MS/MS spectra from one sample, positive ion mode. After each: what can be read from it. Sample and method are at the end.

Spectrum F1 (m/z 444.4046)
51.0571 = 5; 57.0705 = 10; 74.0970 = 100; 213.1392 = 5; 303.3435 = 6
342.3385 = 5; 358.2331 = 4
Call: Composition C26H54NO4+; not identified further. This scan alone may not settle the call. (p = 0.91). Elutes at 388 s.
Chance of each structure for C26H53NO4 [M+H]+: (1-hydroxy-3-octadecoxypropan-2-yl) N-butylcarbamate, CCCCCCCCCCCCCCCCCCOCC(CO)OC(=O)NCCCC (12%) | something else (88%)
Peak formulas, by exact mass: 342.3385: C21H44NO2+ | 74.0970: C4H12N+ | 57.0705: C4H9+

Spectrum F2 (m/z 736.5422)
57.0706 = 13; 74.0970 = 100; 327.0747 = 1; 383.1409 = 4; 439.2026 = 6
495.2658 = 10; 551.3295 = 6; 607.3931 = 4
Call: Best ion formula, uncertain: C51H71NNaO+. This scan alone may not settle the call. (p = 0.84). Elutes at 390 s.
Peak formulas, by exact mass: 607.3931: C43H52NaO+ | 551.3295: C39H44NaO+ | 495.2658: C35H36NaO+ | 383.1409: C27H20NaO+ | 74.0970: C4H12N+ | 57.0706: C4H9+

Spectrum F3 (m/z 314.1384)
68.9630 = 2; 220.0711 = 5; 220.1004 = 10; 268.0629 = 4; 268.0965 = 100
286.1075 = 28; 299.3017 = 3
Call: [M+H]+ of C18H19NO4; best candidate, uncertain: Coumarin 314, CCOC(=O)c1cc2cc3c4c(c2oc1=O)CCCN4CCC3. (p = 0.54). Elutes at 415 s.
Chance of each structure for C18H19NO4 [M+H]+: Coumarin 314, CCOC(=O)c1cc2cc3c4c(c2oc1=O)CCCN4CCC3 (54%) | CCOC(=O)c1c(-c2ccccc2)c(C(C)=O)c(=O)n(C)c1C (3%) | something else (43%)
Peak formulas, by exact mass: 286.1075: C16H16NO4+ | 268.0965: C16H14NO3+

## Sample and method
Acquired on: Q Exactive HF
Method: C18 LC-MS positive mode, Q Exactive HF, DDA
Run type: pooled QC
Dataset: Botrytis-Bacillus - Interaction
